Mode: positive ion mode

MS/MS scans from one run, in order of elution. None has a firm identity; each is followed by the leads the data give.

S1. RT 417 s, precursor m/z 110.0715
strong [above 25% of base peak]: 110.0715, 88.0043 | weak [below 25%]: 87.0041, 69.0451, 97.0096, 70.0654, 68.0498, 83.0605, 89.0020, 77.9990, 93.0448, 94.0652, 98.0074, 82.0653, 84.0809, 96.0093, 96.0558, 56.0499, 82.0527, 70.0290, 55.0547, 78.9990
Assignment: Ion formula C5H8N3+; adduct and structure open. This scan alone may not settle the call.

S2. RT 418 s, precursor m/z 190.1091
strong [above 25% of base peak]: 149.0825 [C7H9N4+ loss of C2H3N], 108.9044, 149.9311, 190.1090 [C9H12N5+ (precursor)], 148.0872 [C8H10N3+ loss of CH2N2], 146.0968, 107.0606 [C6H7N2+ loss of C3H5N3] | weak [below 25%]: 111.0791, 132.9875, 150.0904 [C7H10N4+•], 173.0824 [C9H9N4+ loss of NH3], 149.0233, 110.0715 [C5H8N3+ loss of C4H4N2], 151.0980 [C7H11N4+ loss of C2HN], 108.0559 [C5H6N3+ loss of C4H6N2], 67.0295 [C3H3N2+ loss of C6H9N3], 148.0749 [C7H8N4+•], 163.0980 [C8H11N4+ loss of HCN], 83.0606 [C4H7N2+ loss of C5H5N3], 173.1335, 133.0647, 81.0450 [C4H5N2+ loss of C5H7N3]
Assignment: Ion formula C9H12N5+; adduct and structure open. This scan alone may not settle the call.

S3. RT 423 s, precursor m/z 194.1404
strong [above 25% of base peak]: 124.0872 [C6H10N3+ loss of C3H6N2], 135.0444, 89.0599, 194.1407 [C9H16N5+ (precursor)], 153.1138 [C7H13N4+ loss of C2H3N], 111.0919 [C6H11N2+ loss of C3H5N3], 112.0872 [C5H10N3+ loss of C4H6N2], 136.0872 [C7H10N3+ loss of C2H6N2], 151.0979 [C7H11N4+ loss of C2H5N], 110.0715 [C5H8N3+ loss of C4H8N2], 152.1185 [C8H14N3+ loss of CH2N2], 58.0657 [C3H8N+ loss of C6H8N4], 149.0826 [C7H9N4+ loss of C2H7N], 177.1134, 70.0656 [C4H8N+ loss of C5H8N4], 59.0609 [C2H7N2+ loss of C7H9N3], 85.0762 [C4H9N2+ loss of C5H7N3], 133.0863, 114.1028 [C5H12N3+ loss of C4H4N2], 97.0761 [C5H9N2+ loss of C4H7N3] | weak [below 25%]: 109.0763 [C6H9N2+ loss of C3H7N3], 152.0820
Assignment: Tentative composition C9H16N5+.

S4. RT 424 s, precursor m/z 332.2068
strong [above 25% of base peak]: 149.0600 [C9H9O2+ loss of C7H21NO4], 97.0650 [C6H9O+] | weak [below 25%]: 169.0863 [C9H13O3+ loss of C7H17NO3], 91.8882, 101.0599 [C5H9O2+], 99.0441 [C5H7O2+], 115.0757 [C6H11O2+], 128.9535, 90.9767, 150.0634, 113.0599 [C6H9O2+], 123.0808 [C8H11O+], 59.0496 [C3H7O+], 95.0856 [C7H11+], 99.0808 [C6H11O+], 111.0807 [C7H11O+], 69.0704 [C5H9+], 153.0913 [C9H13O2+ loss of C7H17NO4], 137.0965 [C9H13O+ loss of C7H17NO5], 105.0335 [C7H5O+], 62.9823, 109.0651 [C7H9O+]
Assignment: Tentative composition C16H30NO6+. This scan alone may not settle the call.

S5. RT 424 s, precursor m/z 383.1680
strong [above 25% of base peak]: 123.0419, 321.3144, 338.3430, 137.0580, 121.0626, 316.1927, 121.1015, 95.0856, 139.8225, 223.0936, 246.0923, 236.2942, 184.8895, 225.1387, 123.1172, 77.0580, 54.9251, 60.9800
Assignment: Tentative composition C17H28NaO8+. Another ion of the same compound would help confirm this.

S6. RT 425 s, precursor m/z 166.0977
strong [above 25% of base peak]: 124.0872 [C6H10N3+ loss of C2H2O], 125.0825, 166.0977 [C8H12N3O+ (precursor)] | weak [below 25%]: 83.0605 [C4H7N2+ loss of C4H5NO], 148.0872 [C8H10N3+ loss of H2O], 125.0714 [C6H9N2O+ loss of C2H3N], 150.1028, 59.0609 [C2H7N2+ loss of C6H5NO], 109.0762 [C6H9N2+ loss of C2H3NO], 107.0605 [C6H7N2+ loss of C2H5NO], 122.0715 [C6H8N3+ loss of C2H4O], 120.0810, 123.0796, 111.0919 [C6H11N2+ loss of C2HNO], 56.0500 [C3H6N+ loss of C5H6N2O], 123.0920, 85.0760, 126.1028, 97.0761, 81.0449, 84.0810, 98.0714
Assignment: C8H12N3O+; most likely C8H11N3O as [M+H]+. No structure assigned.
Ranked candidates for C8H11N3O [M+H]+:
  N-(2,5-dimethylpyrimidin-4-yl)acetamide, CC(=O)Nc1nc(C)ncc1C (in silico): 9%
  CC(=O)Nc1cnc(C)nc1C (in silico): 4%
  CC(=O)Nc1nc(C)cnc1C (in silico): 4%
  not listed: 83%

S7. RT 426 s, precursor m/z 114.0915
strong [above 25% of base peak]: 114.0916 [C6H12NO+ (precursor)] | weak [below 25%]: 73.0763, 83.0605, 72.0811 [C4H10N+ loss of C2H2O], 96.0808 [C6H10N+ loss of H2O], 70.0654 [C4H8N+ loss of C2H4O], 79.0544 [C6H7+ loss of H2O + NH3], 97.0761, 56.0500 [C3H6N+ loss of C3H6O], 69.0702 [C5H9+ loss of CH3NO], 95.0605, 97.0649 [C6H9O+ loss of NH3], 59.0370, 69.0451, 54.0344 [C3H4N+ loss of C3H8O], 58.0656 [C3H8N+ loss of C3H4O], 55.0547 [C4H7+ loss of C2H5NO], 68.0498 [C4H6N+ loss of C2H6O], 59.0608, 71.0607, 98.0965, 84.0639
Assignment: C6H12NO+; most likely C6H11NO as [M+H]+. No structure assigned.

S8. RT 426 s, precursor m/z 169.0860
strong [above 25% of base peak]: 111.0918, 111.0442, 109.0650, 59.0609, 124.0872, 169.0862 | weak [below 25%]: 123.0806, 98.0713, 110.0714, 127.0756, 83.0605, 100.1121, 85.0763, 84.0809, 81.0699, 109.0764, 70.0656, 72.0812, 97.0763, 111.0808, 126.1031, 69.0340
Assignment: Precursor loses C2H2O to 127.0756, CH2O2 to 123.0806, C2H4O2 to 109.0650. Low-mass fragments fit 127.0756 C7H11O2+, 124.0872 C6H10N3+, 123.0806 C8H11O+, 111.0918 C6H11N2+, 111.0808 C7H11O+, 111.0442 C6H7O2+, 110.0714 C5H8N3+, 109.0764 C6H9N2+, 109.0650 C7H9O+, 98.0713 C4H8N3+, 97.0763 C5H9N2+, 81.0699 C6H9+, 69.0340 C4H5O+, 59.0609 C2H7N2+. Formula: undetermined. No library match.

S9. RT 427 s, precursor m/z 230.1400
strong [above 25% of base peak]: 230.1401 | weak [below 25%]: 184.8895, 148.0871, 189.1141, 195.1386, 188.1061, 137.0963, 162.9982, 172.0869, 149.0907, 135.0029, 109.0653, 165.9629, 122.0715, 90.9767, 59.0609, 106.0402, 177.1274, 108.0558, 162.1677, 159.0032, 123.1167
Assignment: Tentative composition C12H16N5+. This spectrum alone may not be enough to confirm it.

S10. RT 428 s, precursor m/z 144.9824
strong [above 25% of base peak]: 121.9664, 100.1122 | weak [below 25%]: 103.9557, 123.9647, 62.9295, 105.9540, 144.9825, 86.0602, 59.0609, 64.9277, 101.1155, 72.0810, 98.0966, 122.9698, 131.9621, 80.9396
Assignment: Likely inorganic or metal-containing ion.

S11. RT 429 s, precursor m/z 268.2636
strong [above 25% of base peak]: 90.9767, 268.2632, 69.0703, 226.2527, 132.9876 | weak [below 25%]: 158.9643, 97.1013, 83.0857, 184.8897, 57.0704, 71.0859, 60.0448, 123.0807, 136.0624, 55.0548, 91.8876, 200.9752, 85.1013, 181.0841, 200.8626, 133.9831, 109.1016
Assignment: Tentative composition C17H34NO+.

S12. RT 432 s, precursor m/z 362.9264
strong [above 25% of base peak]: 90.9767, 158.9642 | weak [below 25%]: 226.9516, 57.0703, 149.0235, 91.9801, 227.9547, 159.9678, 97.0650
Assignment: Likely salt cluster ion: C5H5O10Na6+.

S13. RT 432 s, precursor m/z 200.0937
strong [above 25% of base peak]: 161.0824 [C8H9N4+ loss of C2HN], 128.1436, 90.9767, 160.0744 [C8H8N4+•], 200.0938 [C10H10N5+ (precursor)], 118.0402 [C6H4N3+ loss of C4H6N2], 159.0666 [C8H7N4+ loss of C2H3N], 136.0509, 66.0342 [C4H4N+ loss of C6H6N4], 120.0560 [C6H6N3+ loss of C4H4N2] | weak [below 25%]: 179.0933, 74.0966, 123.0806, 109.0399, 133.0638 [C7H7N3+•], 93.0449 [C5H5N2+ loss of C5H5N3], 79.0293 [C4H3N2+ loss of C6H7N3], 85.0762, 153.1136, 173.0827 [C9H9N4+ loss of HCN], 121.0636 [C6H7N3+•], 134.0716 [C7H8N3+ loss of C3H2N2]
Assignment: Tentative composition C10H10N5+. This spectrum alone may not be enough to confirm it.

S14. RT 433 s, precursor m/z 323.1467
strong [above 25% of base peak]: 323.1468 [C15H24NaO6+ (precursor)], 184.8895, 90.9767 | weak [below 25%]: 123.0419 [C5H8NaO2+], 265.1053 [C12H18NaO5+ loss of C3H6O], 235.1309 [C12H20NaO3+ loss of C3H4O3], 186.8874, 120.9876, 97.1013 [C7H13+], 97.0648 [C6H9O+], 209.0787 [C9H14NaO4+ loss of C6H10O2], 193.0838 [C9H14NaO3+ loss of C6H10O3], 237.1095 [C11H18NaO4+ loss of C4H6O2], 184.0529, 57.0704 [C4H9+], 101.0719, 259.9647, 55.0548 [C4H7+], 51.0401
Assignment: Tentative composition C15H24NaO6+. This scan alone may not settle the call.

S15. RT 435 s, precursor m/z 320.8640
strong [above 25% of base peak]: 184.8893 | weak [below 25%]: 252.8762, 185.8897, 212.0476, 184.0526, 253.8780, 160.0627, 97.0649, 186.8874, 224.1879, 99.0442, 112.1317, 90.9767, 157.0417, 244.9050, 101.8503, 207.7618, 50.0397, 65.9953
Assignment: Likely inorganic or metal-containing ion.
